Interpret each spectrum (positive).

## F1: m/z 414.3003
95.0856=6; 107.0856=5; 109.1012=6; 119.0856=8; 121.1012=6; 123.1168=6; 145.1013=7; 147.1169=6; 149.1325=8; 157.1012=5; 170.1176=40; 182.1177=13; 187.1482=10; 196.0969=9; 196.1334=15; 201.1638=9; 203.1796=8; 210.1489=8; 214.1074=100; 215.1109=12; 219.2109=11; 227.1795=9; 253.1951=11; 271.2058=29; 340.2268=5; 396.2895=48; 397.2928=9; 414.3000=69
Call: Peaks explained: 396.2895 C26H38NO2+, 271.2058 C19H27O+, 253.1951 C19H25+, 196.1334 C11H18NO2+, 182.1177 C10H16NO2+, 170.1176 C9H16NO2+. Ion C26H40NO3+, likely [M+H]+ of C26H39NO3; structure open. tR 519 s.
Ranked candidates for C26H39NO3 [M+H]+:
CC=C(C)C1C=CC2CC(C)CC(C)C2C1C(O)=C1C(=O)C(C(C)CC)N(C)C1=O 0.28
Trichobotrysin E, CC=C(C)C1C(C)=CC2CCCC(C)C2C1C(O)=C1C(=O)C(C(C)CC)N(C)C1=O 0.17
other 0.55

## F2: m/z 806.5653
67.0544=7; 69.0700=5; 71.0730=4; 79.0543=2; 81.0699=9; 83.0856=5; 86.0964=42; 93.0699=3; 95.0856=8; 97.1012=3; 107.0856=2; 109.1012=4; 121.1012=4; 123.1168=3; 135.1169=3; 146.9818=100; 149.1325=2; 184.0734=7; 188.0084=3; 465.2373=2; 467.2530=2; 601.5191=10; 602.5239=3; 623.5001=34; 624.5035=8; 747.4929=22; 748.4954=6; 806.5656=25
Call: Fragments: 146.9818 C2H5NaO4P+, 86.0964 C5H12N+. Ion C44H82NNaO8P+, likely [M+Na]+ of C44H82NO8P; structure open. Likely class: Glycerophospholipids. tR 512 s.

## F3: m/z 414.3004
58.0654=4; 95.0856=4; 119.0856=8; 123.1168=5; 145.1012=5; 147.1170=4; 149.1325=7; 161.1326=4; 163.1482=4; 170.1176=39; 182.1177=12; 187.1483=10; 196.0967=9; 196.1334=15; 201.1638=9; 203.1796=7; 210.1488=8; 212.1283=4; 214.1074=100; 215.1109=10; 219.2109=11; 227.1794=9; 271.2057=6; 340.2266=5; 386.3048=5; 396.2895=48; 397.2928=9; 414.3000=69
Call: Assigned ions: 396.2895 C26H38NO2+, 196.1334 C11H18NO2+, 170.1176 C9H16NO2+. Ion C26H40NO3+, likely [M+H]+ of C26H39NO3; structure open. tR 530 s.
Ranked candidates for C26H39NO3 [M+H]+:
CC=C(C)C1C=CC2CC(C)CC(C)C2C1C(O)=C1C(=O)C(C(C)CC)N(C)C1=O 0.28
Trichobotrysin E, CC=C(C)C1C(C)=CC2CCCC(C)C2C1C(O)=C1C(=O)C(C(C)CC)N(C)C1=O 0.17
other 0.55

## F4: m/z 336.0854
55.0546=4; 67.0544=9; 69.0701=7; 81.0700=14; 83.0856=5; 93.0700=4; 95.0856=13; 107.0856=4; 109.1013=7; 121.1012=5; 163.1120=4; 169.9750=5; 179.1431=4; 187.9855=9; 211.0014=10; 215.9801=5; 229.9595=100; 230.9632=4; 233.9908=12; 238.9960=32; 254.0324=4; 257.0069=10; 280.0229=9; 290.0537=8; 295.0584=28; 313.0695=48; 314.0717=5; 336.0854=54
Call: By mass alone: 109.1013 C8H13+, 95.0856 C7H11+, 81.0700 C6H9+, 69.0701 C5H9+, 67.0544 C5H7+. tR 517 s.

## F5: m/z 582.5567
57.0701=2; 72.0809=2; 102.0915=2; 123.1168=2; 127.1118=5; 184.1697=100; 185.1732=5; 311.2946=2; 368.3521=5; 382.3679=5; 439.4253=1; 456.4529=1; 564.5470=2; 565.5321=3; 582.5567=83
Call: Best ion formula, uncertain: C35H72N3O3+. This scan alone may not settle the call. tR 518 s.

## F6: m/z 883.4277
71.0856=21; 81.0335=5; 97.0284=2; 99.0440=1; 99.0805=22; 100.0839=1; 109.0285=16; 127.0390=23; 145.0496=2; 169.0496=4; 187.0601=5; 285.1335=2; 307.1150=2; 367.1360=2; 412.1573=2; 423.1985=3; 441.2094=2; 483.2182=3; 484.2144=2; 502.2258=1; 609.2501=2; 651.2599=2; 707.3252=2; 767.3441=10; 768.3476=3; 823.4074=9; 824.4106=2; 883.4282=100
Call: Assigned ions: 127.0390 C6H7O3+, 99.0805 C6H11O+, 71.0856 C5H11+. Ion C42H68NaO18+, likely [M+Na]+ of C42H68O18; structure open. tR 512 s.

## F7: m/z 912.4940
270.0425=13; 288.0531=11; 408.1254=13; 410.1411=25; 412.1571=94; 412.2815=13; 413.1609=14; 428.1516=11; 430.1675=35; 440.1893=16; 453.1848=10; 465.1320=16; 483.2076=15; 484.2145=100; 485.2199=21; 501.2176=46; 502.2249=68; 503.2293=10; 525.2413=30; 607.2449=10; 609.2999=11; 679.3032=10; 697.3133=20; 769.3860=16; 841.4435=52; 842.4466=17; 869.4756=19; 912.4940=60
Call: Not annotated. tR 529 s.

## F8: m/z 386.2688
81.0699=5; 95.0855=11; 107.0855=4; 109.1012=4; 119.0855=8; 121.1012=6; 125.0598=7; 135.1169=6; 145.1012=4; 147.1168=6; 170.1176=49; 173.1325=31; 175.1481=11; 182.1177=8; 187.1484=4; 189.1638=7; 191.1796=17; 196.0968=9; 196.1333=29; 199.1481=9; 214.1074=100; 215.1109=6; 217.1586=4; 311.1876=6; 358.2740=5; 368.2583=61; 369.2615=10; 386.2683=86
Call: Main product ions: 368.2583 C24H34NO2+, 170.1176 C9H16NO2+. Ion C24H36NO3+, likely [M+H]+ of C24H35NO3; structure open. tR 525 s.

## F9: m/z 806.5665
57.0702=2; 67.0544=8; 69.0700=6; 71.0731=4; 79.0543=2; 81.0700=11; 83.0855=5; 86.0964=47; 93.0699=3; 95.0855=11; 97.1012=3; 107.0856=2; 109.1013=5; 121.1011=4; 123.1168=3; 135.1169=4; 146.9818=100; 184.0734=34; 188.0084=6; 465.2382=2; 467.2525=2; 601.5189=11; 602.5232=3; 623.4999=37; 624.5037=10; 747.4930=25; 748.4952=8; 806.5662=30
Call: Fragment formulas: 146.9818 C2H5NaO4P+, 86.0964 C5H12N+. Ion C44H82NNaO8P+, likely [M+Na]+ of C44H82NO8P; structure open. Likely class: Glycerophospholipids. tR 524 s.

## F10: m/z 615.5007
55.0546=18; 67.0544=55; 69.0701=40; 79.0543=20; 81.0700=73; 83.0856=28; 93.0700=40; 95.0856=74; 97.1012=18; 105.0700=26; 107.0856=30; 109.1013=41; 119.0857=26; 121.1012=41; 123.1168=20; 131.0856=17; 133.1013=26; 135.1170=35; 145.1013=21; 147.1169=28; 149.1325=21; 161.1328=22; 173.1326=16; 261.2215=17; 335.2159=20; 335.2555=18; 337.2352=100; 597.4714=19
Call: Best ion formula, uncertain: C39H67O5+. This scan alone may not settle the call. tR 525 s.

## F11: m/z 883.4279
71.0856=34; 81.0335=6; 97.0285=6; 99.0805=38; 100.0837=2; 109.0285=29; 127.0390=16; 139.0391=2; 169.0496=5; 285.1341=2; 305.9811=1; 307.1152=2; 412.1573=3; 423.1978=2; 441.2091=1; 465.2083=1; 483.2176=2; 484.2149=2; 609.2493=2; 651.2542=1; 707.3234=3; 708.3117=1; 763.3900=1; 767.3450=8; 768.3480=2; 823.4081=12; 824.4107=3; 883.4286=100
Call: Peaks explained: 99.0805 C6H11O+, 71.0856 C5H11+. Ion C42H68NaO18+, likely [M+Na]+ of C42H68O18; structure open. tR 523 s.

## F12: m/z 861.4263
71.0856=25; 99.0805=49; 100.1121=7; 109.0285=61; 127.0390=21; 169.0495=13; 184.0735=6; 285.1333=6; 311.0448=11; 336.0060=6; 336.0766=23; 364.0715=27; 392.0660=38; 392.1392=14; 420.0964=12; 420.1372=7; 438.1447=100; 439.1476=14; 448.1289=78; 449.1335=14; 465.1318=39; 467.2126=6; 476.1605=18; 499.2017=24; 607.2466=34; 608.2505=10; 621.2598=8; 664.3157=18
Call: By mass alone: 169.0495 C8H9O4+, 127.0390 C6H7O3+, 109.0285 C6H5O2+, 99.0805 C6H11O+, 71.0856 C5H11+. tR 515 s.

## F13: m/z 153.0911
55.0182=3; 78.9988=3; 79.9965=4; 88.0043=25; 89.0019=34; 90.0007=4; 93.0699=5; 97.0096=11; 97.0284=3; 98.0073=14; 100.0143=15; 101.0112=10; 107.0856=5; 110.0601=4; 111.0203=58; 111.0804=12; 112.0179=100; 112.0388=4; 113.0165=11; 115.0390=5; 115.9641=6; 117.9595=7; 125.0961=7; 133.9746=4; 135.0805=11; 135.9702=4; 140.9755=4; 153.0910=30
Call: The ion is C9H13O2+. This scan alone may not settle the call. Much of the strong signal is not assigned to this ion. tR 517 s.

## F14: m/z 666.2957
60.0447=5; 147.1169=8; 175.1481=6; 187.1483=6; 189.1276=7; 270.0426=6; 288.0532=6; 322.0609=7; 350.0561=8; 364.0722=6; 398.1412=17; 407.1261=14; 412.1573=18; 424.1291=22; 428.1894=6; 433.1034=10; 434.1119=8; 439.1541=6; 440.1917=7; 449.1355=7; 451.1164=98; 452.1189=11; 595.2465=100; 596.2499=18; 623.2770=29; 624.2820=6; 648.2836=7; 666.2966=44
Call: By mass alone: 147.1169 C11H15+, 60.0447 C2H6NO+. tR 531 s.

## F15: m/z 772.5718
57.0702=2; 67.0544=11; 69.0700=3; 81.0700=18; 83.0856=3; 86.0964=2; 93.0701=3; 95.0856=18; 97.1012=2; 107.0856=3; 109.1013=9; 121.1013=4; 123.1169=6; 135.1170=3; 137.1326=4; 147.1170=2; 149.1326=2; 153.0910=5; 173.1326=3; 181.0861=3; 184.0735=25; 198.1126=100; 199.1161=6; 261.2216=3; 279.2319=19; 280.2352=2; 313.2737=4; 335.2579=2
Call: By mass alone: 123.1169 C9H15+, 109.1013 C8H13+, 95.0856 C7H11+, 81.0700 C6H9+, 67.0544 C5H7+. tR 531 s.

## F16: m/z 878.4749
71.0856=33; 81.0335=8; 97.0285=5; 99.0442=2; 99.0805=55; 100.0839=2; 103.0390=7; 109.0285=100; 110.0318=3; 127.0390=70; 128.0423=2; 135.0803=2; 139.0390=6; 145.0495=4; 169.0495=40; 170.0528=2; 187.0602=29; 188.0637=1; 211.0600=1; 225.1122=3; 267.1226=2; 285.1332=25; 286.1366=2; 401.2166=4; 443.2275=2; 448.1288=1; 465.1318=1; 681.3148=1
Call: Main product ions: 127.0390 C6H7O3+, 109.0285 C6H5O2+, 99.0805 C6H11O+. Ion C42H72NO18+, likely [M+NH4]+ of C42H68O18; structure open. tR 512 s.

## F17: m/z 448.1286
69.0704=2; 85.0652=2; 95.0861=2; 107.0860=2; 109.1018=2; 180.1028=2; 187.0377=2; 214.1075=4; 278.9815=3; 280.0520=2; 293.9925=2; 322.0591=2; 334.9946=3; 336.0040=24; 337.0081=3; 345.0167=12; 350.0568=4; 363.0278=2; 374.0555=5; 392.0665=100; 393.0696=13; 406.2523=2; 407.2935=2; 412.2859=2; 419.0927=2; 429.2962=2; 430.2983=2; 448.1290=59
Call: Likely metal adduct ion. tR 521 s.

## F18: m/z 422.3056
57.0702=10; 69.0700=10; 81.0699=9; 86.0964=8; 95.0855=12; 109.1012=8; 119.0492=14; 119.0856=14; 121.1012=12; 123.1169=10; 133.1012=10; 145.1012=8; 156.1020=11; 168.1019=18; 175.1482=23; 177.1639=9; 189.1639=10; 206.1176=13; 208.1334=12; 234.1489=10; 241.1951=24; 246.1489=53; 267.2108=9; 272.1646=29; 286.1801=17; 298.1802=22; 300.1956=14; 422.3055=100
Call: Fragments: 298.1802 C19H24NO2+, 272.1646 C17H22NO2+, 246.1489 C15H20NO2+, 241.1951 C18H25+, 175.1482 C13H19+, 168.1019 C9H14NO2+. Best ion formula, uncertain: C28H40NO2+. tR 515 s.

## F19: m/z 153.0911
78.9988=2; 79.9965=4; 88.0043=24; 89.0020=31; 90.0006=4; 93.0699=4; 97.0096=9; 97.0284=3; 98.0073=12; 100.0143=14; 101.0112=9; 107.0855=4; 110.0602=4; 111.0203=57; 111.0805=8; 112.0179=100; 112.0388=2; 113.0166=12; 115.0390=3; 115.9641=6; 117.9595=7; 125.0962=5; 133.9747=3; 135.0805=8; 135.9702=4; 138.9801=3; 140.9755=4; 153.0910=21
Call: The ion is C9H13O2+. This scan alone may not settle the call. Much of the strong signal is not assigned to this ion. tR 531 s.

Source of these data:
Sample origin: Alternaria
Instrument: Q Exactive
Method: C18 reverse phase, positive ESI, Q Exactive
Material: fungal culture extract
Time: 3 weeks
Extract: ethyl acetate
Title: Chemical and Genetic Fungal Diversity
Tags: LCMS, ALTERNARIA
